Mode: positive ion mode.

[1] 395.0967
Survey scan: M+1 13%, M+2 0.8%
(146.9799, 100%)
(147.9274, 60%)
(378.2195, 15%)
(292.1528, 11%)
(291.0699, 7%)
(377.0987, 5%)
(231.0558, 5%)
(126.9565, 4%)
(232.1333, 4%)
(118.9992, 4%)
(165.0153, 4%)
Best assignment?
Composition C18H19O10+; not identified further. This scan alone may not settle the call. Some main peaks are unassigned, so the spectrum may be mixed. Retention time: 3406 s. Energy setting: 35.

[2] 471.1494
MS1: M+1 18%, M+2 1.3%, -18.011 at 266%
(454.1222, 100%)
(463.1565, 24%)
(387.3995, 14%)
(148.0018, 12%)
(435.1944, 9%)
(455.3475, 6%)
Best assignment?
Ion formula probably C21H27O12+. Another ion of the same compound would help confirm this. Retention time: 3386 s. Energy setting: 35.

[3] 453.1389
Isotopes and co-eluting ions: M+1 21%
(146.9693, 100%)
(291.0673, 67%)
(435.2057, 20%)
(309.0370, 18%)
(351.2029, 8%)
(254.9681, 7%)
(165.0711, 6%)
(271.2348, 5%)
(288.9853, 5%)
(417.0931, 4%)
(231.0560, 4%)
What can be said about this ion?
Composition C21H25O11+; not identified further. This scan alone may not settle the call. Some main peaks are unassigned, so the spectrum may be mixed. Retention time: 3349 s. Energy setting: 35.

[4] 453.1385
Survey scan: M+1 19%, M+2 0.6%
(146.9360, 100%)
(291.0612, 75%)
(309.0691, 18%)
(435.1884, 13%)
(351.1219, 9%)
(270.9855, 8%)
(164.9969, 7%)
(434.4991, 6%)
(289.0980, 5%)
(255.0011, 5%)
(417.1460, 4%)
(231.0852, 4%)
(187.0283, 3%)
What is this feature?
Composition C21H25O11+; not identified further. This scan alone may not settle the call. Some main peaks are unassigned, so the spectrum may be mixed. Retention time: 3372 s. Energy setting: 35.

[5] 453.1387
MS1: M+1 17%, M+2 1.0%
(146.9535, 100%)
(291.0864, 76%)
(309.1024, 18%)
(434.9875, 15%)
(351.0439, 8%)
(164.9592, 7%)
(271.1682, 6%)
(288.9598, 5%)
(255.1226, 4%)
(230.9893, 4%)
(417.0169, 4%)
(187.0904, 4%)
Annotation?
Composition C21H25O11+; not identified further. This scan alone may not settle the call. Some main peaks are unassigned, so the spectrum may be mixed. Retention time: 3374 s. Energy setting: 35.

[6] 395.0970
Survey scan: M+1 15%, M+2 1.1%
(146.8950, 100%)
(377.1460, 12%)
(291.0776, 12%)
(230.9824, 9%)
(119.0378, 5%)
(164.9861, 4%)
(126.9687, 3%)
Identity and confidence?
Composition C18H19O10+; not identified further. This scan alone may not settle the call. Some main peaks are unassigned, so the spectrum may be mixed. Retention time: 3393 s. Energy setting: 35.

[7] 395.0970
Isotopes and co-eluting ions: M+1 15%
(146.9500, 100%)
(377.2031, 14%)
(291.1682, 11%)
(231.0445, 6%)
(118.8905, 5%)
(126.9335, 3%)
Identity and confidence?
Composition C18H19O10+; not identified further. This scan alone may not settle the call. Some main peaks are unassigned, so the spectrum may be mixed. Retention time: 3391 s. Energy setting: 35.

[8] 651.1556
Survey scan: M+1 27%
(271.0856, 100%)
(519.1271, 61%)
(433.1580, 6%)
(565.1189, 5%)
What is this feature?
Composition C29H31O17+; not identified further. This scan alone may not settle the call. Some main peaks are unassigned, so the spectrum may be mixed. Retention time: 3351 s. Energy setting: 35.

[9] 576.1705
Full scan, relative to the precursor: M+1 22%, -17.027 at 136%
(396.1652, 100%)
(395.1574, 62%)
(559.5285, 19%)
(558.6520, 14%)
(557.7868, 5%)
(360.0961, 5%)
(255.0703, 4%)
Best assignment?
Ranked ion formulas (unconfirmed): C27H30NO13+, score 0.75; C20H35NO16P+, score 0.12. If right, neutral C27H26O13, [M+NH4]+. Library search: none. Retention time: 3406 s. Energy setting: 35.

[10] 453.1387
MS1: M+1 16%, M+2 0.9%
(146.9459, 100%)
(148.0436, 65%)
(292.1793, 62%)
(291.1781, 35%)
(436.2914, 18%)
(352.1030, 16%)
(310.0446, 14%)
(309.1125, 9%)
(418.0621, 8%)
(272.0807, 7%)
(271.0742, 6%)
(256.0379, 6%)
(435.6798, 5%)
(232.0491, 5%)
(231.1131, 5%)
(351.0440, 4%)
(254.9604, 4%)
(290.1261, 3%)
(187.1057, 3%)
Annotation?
Composition C21H25O11+; not identified further. This scan alone may not settle the call. Some main peaks are unassigned, so the spectrum may be mixed. Retention time: 3378 s. Energy setting: 35.

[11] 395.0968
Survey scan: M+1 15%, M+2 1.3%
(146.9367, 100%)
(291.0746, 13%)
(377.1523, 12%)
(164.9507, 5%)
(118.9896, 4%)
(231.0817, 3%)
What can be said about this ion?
Composition C18H19O10+; not identified further. This scan alone may not settle the call. Some main peaks are unassigned, so the spectrum may be mixed. Retention time: 3355 s. Energy setting: 35.

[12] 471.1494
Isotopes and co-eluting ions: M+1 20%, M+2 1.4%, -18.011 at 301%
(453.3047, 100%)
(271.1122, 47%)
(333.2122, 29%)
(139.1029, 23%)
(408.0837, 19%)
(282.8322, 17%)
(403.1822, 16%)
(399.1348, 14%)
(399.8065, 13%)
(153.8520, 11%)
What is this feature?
Ion formula probably C21H27O12+. Another ion of the same compound would help confirm this. Some main peaks are unassigned, so the spectrum may be mixed. Retention time: 3398 s. Energy setting: 35.

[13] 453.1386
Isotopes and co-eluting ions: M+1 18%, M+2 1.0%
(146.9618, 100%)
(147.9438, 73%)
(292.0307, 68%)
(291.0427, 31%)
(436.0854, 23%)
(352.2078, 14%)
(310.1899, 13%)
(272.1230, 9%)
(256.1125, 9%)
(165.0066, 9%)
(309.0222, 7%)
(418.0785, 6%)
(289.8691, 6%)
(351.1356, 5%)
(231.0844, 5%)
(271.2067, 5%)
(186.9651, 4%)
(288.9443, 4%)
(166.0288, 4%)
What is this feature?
Composition C21H25O11+; not identified further. This scan alone may not settle the call. Some main peaks are unassigned, so the spectrum may be mixed. Retention time: 3377 s. Energy setting: 35.

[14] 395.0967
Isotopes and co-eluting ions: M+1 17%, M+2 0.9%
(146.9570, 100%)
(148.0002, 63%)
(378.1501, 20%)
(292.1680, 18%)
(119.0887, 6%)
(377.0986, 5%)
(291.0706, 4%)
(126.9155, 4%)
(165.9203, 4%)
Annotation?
Composition C18H19O10+; not identified further. This scan alone may not settle the call. Some main peaks are unassigned, so the spectrum may be mixed. Retention time: 3359 s. Energy setting: 35.

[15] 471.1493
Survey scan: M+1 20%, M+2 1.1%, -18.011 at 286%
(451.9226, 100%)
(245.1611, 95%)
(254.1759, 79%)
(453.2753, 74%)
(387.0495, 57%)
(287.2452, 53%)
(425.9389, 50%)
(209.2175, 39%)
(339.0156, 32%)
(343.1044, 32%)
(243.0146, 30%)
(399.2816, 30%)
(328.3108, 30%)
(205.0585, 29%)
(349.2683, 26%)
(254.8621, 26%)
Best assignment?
Composition C21H27O12+; not identified further. Another ion of the same compound would help confirm this. Some main peaks are unassigned, so the spectrum may be mixed. Retention time: 3395 s. Energy setting: 35.

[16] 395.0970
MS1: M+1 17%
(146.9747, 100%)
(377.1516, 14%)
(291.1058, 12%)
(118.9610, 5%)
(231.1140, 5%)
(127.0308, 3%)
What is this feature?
Composition C18H19O10+; not identified further. This scan alone may not settle the call. Some main peaks are unassigned, so the spectrum may be mixed. Retention time: 3390 s. Energy setting: 35.

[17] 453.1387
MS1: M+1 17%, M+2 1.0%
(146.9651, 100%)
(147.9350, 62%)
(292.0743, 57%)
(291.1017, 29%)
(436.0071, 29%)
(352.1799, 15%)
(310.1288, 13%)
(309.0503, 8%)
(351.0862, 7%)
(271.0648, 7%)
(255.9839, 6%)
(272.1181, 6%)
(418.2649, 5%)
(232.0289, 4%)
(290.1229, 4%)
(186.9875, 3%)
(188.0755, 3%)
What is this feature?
Composition C21H25O11+; not identified further. This scan alone may not settle the call. Some main peaks are unassigned, so the spectrum may be mixed. Retention time: 3376 s. Energy setting: 35.

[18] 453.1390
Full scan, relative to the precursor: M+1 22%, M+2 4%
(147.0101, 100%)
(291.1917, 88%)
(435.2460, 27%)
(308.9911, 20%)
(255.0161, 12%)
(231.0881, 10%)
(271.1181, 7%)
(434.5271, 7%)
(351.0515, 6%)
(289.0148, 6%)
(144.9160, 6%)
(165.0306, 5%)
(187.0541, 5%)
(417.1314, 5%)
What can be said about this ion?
Composition C21H25O11+; not identified further. This scan alone may not settle the call. Some main peaks are unassigned, so the spectrum may be mixed. Retention time: 3351 s. Energy setting: 35.

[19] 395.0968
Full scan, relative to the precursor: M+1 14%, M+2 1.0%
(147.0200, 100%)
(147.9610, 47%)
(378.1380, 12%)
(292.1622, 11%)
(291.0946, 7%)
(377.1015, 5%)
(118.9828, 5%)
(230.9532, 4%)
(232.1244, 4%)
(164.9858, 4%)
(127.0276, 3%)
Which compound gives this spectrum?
Composition C18H19O10+; not identified further. This scan alone may not settle the call. Some main peaks are unassigned, so the spectrum may be mixed. Retention time: 3407 s. Energy setting: 35.

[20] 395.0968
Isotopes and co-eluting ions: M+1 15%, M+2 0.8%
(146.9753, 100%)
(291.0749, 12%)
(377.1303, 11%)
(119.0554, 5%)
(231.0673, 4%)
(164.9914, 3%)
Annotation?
Composition C18H19O10+; not identified further. This scan alone may not settle the call. Some main peaks are unassigned, so the spectrum may be mixed. Retention time: 3357 s. Energy setting: 35.

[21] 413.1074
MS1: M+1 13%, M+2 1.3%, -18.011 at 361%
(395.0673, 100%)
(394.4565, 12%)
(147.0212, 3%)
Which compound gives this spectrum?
Ion formula probably C18H21O11+. Another ion of the same compound would help confirm this. Some main peaks are unassigned, so the spectrum may be mixed. Retention time: 3401 s. Energy setting: 35.

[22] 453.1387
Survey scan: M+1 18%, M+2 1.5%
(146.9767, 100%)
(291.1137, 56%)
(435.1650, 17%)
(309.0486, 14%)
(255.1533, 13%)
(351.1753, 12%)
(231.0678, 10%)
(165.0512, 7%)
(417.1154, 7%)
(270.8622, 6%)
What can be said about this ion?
Composition C21H25O11+; not identified further. This scan alone may not settle the call. Some main peaks are unassigned, so the spectrum may be mixed. Retention time: 3399 s. Energy setting: 35.

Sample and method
Listed for the study as a whole: Petroselinum crispum, blank sample
Instrument: LTQ-FT (Thermo Fisher Scientific)
Sample metadata: tissue: shoot; organism: Petroselinum crispum; treatment: greenhouse grown, 34S labeled; cultivar: Paramount
Dataset: LC-MS analysis of parsley
Accession: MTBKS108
